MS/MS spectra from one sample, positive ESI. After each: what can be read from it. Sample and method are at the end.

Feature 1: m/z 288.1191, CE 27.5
[56.966, 0.10]
[57.034, 0.04] C3H5O+
[61.029, 0.07] C2H5O2+
[69.034, 0.12] C4H5O+
[70.066, 0.07] C4H8N+
[73.029, 0.05] C3H5O2+
[81.034, 0.05] C5H5O+
[81.045, 0.06] C4H5N2+
[85.029, 0.26] C4H5O2+
[97.029, 0.13] C5H5O2+
[98.976, 0.10]
[108.056, 0.08] C5H6N3+
[110.976, 0.05]
[112.991, 0.06]
[126.066, 1.00] C5H8N3O+
[127.039, 0.07] C6H7O3+
[145.050, 0.05] C6H9O4+
[169.044, 0.06]
[174.992, 0.06]
[178.049, 0.19] C9H8NO3+
[207.052, 0.05]
[207.071, 0.05]
Interpretation: Likely formula C11H17N3O6 ([M+H]+, ion C11H18N3O6+). Confidence 0.81.

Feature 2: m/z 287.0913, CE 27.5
[67.055, 0.07] C5H7+
[79.055, 0.06] C6H7+
[81.034, 0.11] C5H5O+
[81.071, 0.13] C6H9+
[105.070, 0.05] C8H9+
[107.050, 0.38] C7H7O+
[111.044, 0.07] C6H7O2+
[121.065, 0.15] C8H9O+
[125.060, 0.11] C7H9O2+
[135.044, 0.54] C8H7O2+
[137.023, 0.14] C7H5O3+
[137.060, 0.30] C8H9O2+
[149.060, 0.19] C9H9O2+
[153.055, 0.36] C8H9O3+
[163.039, 0.74] C9H7O3+
[177.055, 0.20] C10H9O3+
[213.091, 0.11] C14H13O2+ (loss of C2H2O3)
[226.062, 0.10] C14H10O3+•
[254.057, 0.08] C15H10O4+•
[259.097, 0.12] C15H15O4+ (loss of CO)
[269.081, 0.59] C16H13O4+ (loss of H2O)
[287.091, 1.00] C16H15O5+ (precursor)
Interpretation: Tentatively Vestitone, COc1ccc(C2COc3cc(O)ccc3C2=O)c(O)c1 or a related isomer (C16H14O5, [M+H]+). Confidence 0.51.
Possible structures for C16H14O5 [M+H]+ (probability): Vestitone, COc1ccc(C2COc3cc(O)ccc3C2=O)c(O)c1, p=41% | 6alpha-Hydroxymedicarpin, COc1ccc2c(c1)OC1c3ccc(O)cc3OCC21O, p=6% | none of these, p=53%

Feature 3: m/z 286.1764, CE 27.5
[61.029, 0.06] C2H5O2+
[70.066, 0.07] C4H8N+
[71.050, 0.05] C4H7O+
[81.071, 0.12] C6H9+
[83.061, 0.10] C4H7N2+
[85.029, 0.05] C4H5O2+
[93.045, 0.07] C5H5N2+
[95.061, 0.15] C5H7N2+
[98.976, 0.06]
[110.072, 0.98] C5H8N3+
[112.076, 0.06]
[123.044, 0.06] C7H7O2+
[124.040, 0.04]
[140.071, 0.05] C7H10NO2+
[156.077, 0.15] C6H10N3O2+
[163.123, 0.59] C10H15N2+
[190.134, 0.09] C11H16N3+ (loss of C2H8O4)
[208.145, 0.14] C11H18N3O+ (loss of C2H6O3)
[236.139, 0.09] C12H18N3O2+ (loss of CH6O2)
[240.171, 0.11] C12H22N3O2+ (loss of CH2O2)
[254.150, 0.22] C12H20N3O3+ (loss of CH4O)
[286.176, 1.00] C13H24N3O4+ (precursor)
Interpretation: Likely formula C13H23N3O4 ([M+H]+, ion C13H24N3O4+). Class: Carboxylic acids and derivatives. Confidence 0.80.

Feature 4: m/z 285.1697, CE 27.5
[57.034, 0.15] C3H5O+
[67.055, 0.21] C5H7+
[79.055, 0.16] C6H7+
[81.034, 0.19] C5H5O+
[81.071, 0.50] C6H9+
[91.055, 0.21] C7H7+
[93.071, 0.12] C7H9+
[95.086, 0.15] C7H11+
[105.070, 0.23] C8H9+
[119.086, 0.19] C9H11+
[121.065, 0.16] C8H9O+
[121.102, 0.11] C9H13+
[123.117, 0.13] C9H15+
[147.117, 0.46] C11H15+
[165.127, 0.23] C11H17O+
[167.034, 0.11]
[193.122, 0.15] C12H17O2+ (loss of C3H8O3)
[229.086, 0.22]
[242.058, 1.00]
[269.044, 0.11]
[270.052, 0.55]
[285.168, 0.44] C15H25O5+ (precursor)
Interpretation: Ion formula C15H25O5+; adduct and structure open. Confidence 0.99.

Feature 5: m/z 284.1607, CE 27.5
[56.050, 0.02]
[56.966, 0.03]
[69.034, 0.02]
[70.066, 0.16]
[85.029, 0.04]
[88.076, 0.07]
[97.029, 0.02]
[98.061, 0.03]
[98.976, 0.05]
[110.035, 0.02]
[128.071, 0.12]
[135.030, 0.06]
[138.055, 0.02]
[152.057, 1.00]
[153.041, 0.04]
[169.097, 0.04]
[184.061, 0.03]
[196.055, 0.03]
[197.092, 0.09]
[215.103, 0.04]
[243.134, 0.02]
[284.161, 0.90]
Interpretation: Fragments with one fitting formula: 128.071 C6H10NO2+, 88.076 C4H10NO+.

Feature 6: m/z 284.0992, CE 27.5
[56.050, 0.01]
[56.966, 0.02]
[69.034, 0.01]
[70.066, 0.09] C4H8N+
[85.029, 0.03]
[88.076, 0.05] C4H10NO+
[97.029, 0.01]
[98.061, 0.02]
[98.976, 0.03]
[110.035, 0.02]
[110.060, 0.01]
[128.071, 0.08] C6H10NO2+
[135.030, 0.06] C5H3N4O+
[138.055, 0.02]
[152.057, 1.00] C5H6N5O+
[153.041, 0.05] C5H5N4O2+
[169.097, 0.03]
[184.061, 0.02]
[196.055, 0.01]
[197.092, 0.06] C9H13N2O3+ (loss of CHN3O2)
[215.103, 0.02]
[243.133, 0.01]
Interpretation: Tentatively Guanosine, Nc1nc2c(ncn2C2OC(CO)C(O)C2O)c(=O)[nH]1 or a related isomer (C10H13N5O5, [M+H]+). Confidence 0.50.
Possible structures for C10H13N5O5 [M+H]+ (probability): Guanosine, Nc1nc2c(ncn2C2OC(CO)C(O)C2O)c(=O)[nH]1, p=9% | Nc1[nH]c(=O)nc2c1ncn2C1(O)C(O)COC1CO, p=4% | none of these, p=87%

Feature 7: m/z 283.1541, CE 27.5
[55.055, 0.10] C4H7+
[57.034, 0.11] C3H5O+
[67.055, 0.18] C5H7+
[79.055, 0.26] C6H7+
[81.071, 0.18] C6H9+
[83.086, 0.09] C6H11+
[91.055, 0.10] C7H7+
[93.071, 0.32] C7H9+
[95.050, 0.07] C6H7O+
[95.086, 0.36] C7H11+
[105.070, 0.07] C8H9+
[107.050, 0.14] C7H7O+
[107.086, 0.26] C8H11+
[117.070, 0.09] C9H9+
[119.086, 0.10] C9H11+
[121.102, 0.11] C9H13+
[135.117, 0.38] C10H15+
[145.101, 0.24] C11H13+
[163.112, 0.52] C11H15O+
[181.122, 0.14] C11H17O2+
[227.128, 1.00] C12H19O4+ (loss of C3H4O)
[283.154, 0.49] C15H23O5+ (precursor)
Interpretation: Likely formula C15H22O5 ([M+H]+, ion C15H23O5+). Confidence 0.81.

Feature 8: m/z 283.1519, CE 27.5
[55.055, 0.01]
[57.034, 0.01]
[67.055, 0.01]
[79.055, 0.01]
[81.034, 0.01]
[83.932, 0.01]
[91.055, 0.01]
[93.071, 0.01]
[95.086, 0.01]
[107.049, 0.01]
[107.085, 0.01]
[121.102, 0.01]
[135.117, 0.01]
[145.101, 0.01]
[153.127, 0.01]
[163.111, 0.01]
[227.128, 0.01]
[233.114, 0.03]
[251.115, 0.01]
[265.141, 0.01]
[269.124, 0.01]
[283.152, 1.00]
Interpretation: Mass differences fit H2O to 265.141. Fragments with one fitting formula: 153.127 C10H17O+, 145.101 C11H13+, 121.102 C9H13+, 107.085 C8H11+, 93.071 C7H9+, 91.055 C7H7+, 81.034 C5H5O+, 79.055 C6H7+, 57.034 C3H5O+. Possible markers: 91.055 (benzyl or tropylium). Tentative formulas, best first: C13H24NaO5+ 0.10.

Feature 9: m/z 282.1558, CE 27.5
[57.034, 0.01]
[67.055, 0.01]
[69.071, 0.04]
[79.055, 0.01]
[85.029, 0.01]
[85.065, 0.01]
[88.040, 0.01]
[97.065, 0.02]
[103.076, 0.04] C5H11O2+
[119.035, 0.02]
[120.081, 0.01]
[121.084, 0.02]
[129.091, 0.01]
[136.062, 1.00] C5H6N5+
[137.046, 0.01]
[137.067, 0.02]
[150.078, 0.06] C6H8N5+
[162.041, 0.01]
[163.046, 0.02]
[250.130, 0.20] C11H16N5O2+ (loss of CH4O)
[282.156, 0.53] C12H20N5O3+ (precursor)
Interpretation: Likely formula C12H19N5O3 ([M+H]+, ion C12H20N5O3+). Confidence 0.70.

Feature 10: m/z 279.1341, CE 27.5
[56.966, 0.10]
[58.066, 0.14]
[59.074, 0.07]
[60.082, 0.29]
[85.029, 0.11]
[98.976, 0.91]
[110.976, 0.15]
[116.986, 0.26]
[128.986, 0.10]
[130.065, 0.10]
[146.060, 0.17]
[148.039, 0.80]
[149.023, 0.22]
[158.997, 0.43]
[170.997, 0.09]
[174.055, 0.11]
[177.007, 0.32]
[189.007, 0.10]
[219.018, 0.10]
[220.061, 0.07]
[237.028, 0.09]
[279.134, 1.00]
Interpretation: Probably not a sample metabolite as such: calcium adduct ion, CaC8H23N4O4+. Confidence 0.52.

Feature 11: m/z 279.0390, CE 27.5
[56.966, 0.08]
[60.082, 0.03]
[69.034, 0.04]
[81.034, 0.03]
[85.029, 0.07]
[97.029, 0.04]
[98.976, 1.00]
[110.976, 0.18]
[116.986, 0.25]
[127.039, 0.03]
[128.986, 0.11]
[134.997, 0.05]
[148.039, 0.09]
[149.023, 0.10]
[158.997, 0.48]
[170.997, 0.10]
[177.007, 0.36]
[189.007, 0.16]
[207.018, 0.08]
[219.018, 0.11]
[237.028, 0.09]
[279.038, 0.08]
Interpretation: Probably not a sample metabolite as such: calcium adduct ion, CaC8H15O8+. Confidence 0.93.

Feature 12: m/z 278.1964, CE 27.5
[55.055, 0.07] C4H7+
[58.066, 0.09]
[67.055, 0.07] C5H7+
[79.055, 0.07] C6H7+
[81.034, 0.11] C5H5O+
[81.071, 0.10] C6H9+
[88.076, 0.34]
[91.055, 0.12] C7H7+
[95.050, 0.08] C6H7O+
[105.070, 0.09] C8H9+
[123.045, 0.13] C7H7O2+
[132.102, 0.10]
[133.101, 0.07] C10H13+
[149.023, 0.11]
[157.102, 0.09]
[175.112, 0.08] C12H15O+
[186.186, 0.33] C11H24NO+ (loss of C2H4O4)
[193.123, 0.22] C12H17O2+ (loss of CH11NO3)
[211.133, 1.00] C12H19O3+ (loss of CH9NO2)
[230.212, 0.12]
[237.060, 0.09]
[246.066, 0.21]
Interpretation: Tentative composition C13H28NO5+. Confidence 0.78.

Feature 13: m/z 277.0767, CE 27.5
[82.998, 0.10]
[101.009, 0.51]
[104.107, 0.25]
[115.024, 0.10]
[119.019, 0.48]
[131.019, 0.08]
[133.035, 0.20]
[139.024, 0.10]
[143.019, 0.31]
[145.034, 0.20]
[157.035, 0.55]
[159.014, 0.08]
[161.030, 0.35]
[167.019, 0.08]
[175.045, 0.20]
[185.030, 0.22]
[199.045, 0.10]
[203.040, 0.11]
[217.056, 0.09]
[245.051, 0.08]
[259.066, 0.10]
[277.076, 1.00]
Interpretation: Mass differences fit H2O to 259.066, C2H4O2 to 217.056, C5H8O4 to 145.034, C6H10O5 to 115.024.

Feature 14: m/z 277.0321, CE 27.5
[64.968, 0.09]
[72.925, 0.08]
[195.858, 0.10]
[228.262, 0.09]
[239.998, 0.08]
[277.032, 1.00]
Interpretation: Reads as inorganic or metal-containing ion. Confidence 0.65.

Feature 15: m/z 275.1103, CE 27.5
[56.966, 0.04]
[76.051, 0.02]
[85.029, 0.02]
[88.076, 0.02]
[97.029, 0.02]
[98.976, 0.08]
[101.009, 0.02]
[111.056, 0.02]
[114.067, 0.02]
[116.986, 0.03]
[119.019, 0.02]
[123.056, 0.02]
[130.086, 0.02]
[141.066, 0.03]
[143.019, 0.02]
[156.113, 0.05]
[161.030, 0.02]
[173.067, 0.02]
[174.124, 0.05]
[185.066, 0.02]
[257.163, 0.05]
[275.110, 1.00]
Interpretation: Fragments with one fitting formula: 156.113 C7H14N3O+, 141.066 C6H9N2O2+, 130.086 C6H12NO2+, 123.056 C6H7N2O+, 114.067 C4H8N3O+, 111.056 C5H7N2O+, 97.029 C5H5O2+, 88.076 C4H10NO+, 85.029 C4H5O2+.

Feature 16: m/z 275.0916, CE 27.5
[55.055, 0.02]
[67.055, 0.02]
[69.071, 0.03]
[79.055, 0.03]
[81.071, 0.05] C6H9+
[91.055, 0.04]
[93.071, 0.04]
[95.086, 0.06] C7H11+
[105.070, 0.04]
[107.050, 1.00] C7H7O+ hydroxybenzyl
[107.086, 0.04] C8H11+
[109.102, 0.03]
[119.086, 0.02]
[121.102, 0.02]
[123.117, 0.02]
[133.101, 0.02]
[135.117, 0.02]
[147.117, 0.02]
[149.133, 0.04]
[151.039, 0.02]
[169.050, 0.10] C8H9O4+ (*CC(=O)c1c(O)cc(O)cc1O)
[275.091, 0.03] C15H15O5+ (precursor)
Interpretation: Likely phloretin, O=C(CCc1ccc(O)cc1)c1c(O)cc(O)cc1O (C15H14O5, [M+H]+). Class: Linear 1,3-diarylpropanoids. Confidence 0.89.
Possible structures for C15H14O5 [M+H]+ (probability): phloretin, O=C(CCc1ccc(O)cc1)c1c(O)cc(O)cc1O, p=89% | none of these, p=11%

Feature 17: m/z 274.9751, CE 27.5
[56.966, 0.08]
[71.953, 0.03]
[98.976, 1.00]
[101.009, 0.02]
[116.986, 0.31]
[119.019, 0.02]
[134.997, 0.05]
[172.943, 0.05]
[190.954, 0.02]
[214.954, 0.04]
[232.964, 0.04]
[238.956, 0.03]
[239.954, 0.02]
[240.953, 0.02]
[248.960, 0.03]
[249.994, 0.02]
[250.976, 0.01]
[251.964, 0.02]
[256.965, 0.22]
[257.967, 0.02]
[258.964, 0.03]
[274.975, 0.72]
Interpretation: Reads as inorganic or metal-containing ion. Confidence 0.80.

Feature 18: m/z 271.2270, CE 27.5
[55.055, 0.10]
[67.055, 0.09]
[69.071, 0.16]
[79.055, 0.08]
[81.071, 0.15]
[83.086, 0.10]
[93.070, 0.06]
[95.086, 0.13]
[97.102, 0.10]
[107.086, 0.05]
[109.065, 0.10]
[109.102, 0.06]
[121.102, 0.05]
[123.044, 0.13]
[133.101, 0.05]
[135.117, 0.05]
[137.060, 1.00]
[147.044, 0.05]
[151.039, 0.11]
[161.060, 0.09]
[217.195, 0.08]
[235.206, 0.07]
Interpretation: Ion formula C16H31O3+; adduct and structure open.

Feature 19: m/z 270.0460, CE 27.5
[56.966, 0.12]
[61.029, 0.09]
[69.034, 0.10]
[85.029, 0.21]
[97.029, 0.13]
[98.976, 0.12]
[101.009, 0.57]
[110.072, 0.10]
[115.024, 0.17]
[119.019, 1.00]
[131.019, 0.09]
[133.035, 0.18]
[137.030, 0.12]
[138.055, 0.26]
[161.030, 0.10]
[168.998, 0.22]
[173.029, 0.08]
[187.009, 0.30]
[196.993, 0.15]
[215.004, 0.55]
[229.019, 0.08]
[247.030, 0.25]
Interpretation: No confident match or formula.

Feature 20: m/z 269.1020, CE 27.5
[79.055, 0.20] C6H7+
[81.071, 0.22] C6H9+
[91.055, 0.30] C7H7+
[105.070, 0.17] C8H9+
[109.065, 0.22] C7H9O+
[117.070, 0.23] C9H9+
[135.044, 0.18] C8H7O2+
[137.060, 0.17] C8H9O2+
[145.065, 0.27] C10H9O+
[152.057, 1.00]
[153.060, 0.71]
[163.075, 0.32] C10H11O2+
[165.055, 0.19] C9H9O3+
[173.060, 0.22] C11H9O2+ (loss of C2H8O4)
[177.055, 0.33] C10H9O3+ (loss of C3H8O3)
[191.070, 0.70] C11H11O3+ (loss of C2H6O3)
[201.055, 0.18] C12H9O3+ (loss of CH8O3)
[209.081, 0.21] C11H13O4+ (loss of C2H4O2)
[219.065, 0.48] C12H11O4+ (loss of CH6O2)
[237.076, 0.32] C12H13O5+ (loss of CH4O)
[251.092, 0.95] C13H15O5+ (loss of H2O)
[255.087, 0.16] C12H15O6+ (loss of CH2)
Interpretation: Likely formula C13H16O6 ([M+H]+, ion C13H17O6+). Confidence 0.95.

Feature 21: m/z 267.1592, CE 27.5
[55.055, 0.09] C4H7+
[57.034, 0.22] C3H5O+
[67.055, 0.14] C5H7+
[79.055, 0.12] C6H7+
[81.034, 1.00] C5H5O+
[81.071, 0.16] C6H9+
[83.086, 0.15] C6H11+
[91.055, 0.23] C7H7+
[93.071, 0.12] C7H9+
[95.050, 0.23] C6H7O+
[105.070, 0.17] C8H9+
[111.081, 0.07] C7H11O+
[119.086, 0.15] C9H11+
[129.070, 0.12] C10H9+
[131.086, 0.14] C10H11+
[147.117, 0.09] C11H15+
[157.101, 0.09] C12H13+
[159.081, 0.10]
[175.112, 0.10] C12H15O+ (loss of C3H8O3)
[193.123, 0.24] C12H17O2+ (loss of C3H6O2)
[249.112, 0.44]
[267.159, 0.74] C15H23O4+ (precursor)
Interpretation: Likely formula C15H22O4 ([M+H]+, ion C15H23O4+). Confidence 0.74.
Possible structures for C15H22O4 [M+H]+ (probability): O=C(CCCCCCCc1ccco1)OCC1CO1 (in silico), p=14% | none of these, p=86%

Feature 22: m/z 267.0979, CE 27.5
[56.966, 0.01]
[67.055, 0.02]
[85.029, 0.02]
[94.066, 0.08] C6H8N+
[98.976, 0.03]
[100.040, 0.01]
[106.066, 0.03]
[118.050, 0.01]
[120.045, 0.03]
[122.060, 0.06] C7H8NO+
[150.055, 1.00] C8H8NO2+
[168.066, 0.01]
[209.069, 0.05]
[267.100, 0.06] C12H15N2O5+ (precursor)
Interpretation: Likely formula C12H14N2O5 ([M+H]+, ion C12H15N2O5+). Confidence 0.75.

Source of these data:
Study organism: Robinia pseudoacacia
Acquired on: Q Exactive
Study: Reference metabolome of Robinia pseudoacacia, several tissues, redundant spectra removed
